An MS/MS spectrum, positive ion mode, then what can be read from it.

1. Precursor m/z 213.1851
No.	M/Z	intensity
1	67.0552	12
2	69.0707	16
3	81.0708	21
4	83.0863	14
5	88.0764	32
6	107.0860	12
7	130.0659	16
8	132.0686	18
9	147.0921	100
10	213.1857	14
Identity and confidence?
The ion is C13H25O2+. Some main peaks are unassigned, so the spectrum may be mixed. Elutes at 1.6 min.

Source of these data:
Organism: Mus musculus
Mass spectrometer: Q Exactive Plus
Sample metadata: treatment: uninfected control; health: healthy; extract: methanol-water then dichloromethane-methanol; method: C8 reverse phase, positive polarity, ddMS2, Q Exactive Plus; material: lung tissue; latitude and longitude as deposited: 35.19 N, 97.44 W
Title: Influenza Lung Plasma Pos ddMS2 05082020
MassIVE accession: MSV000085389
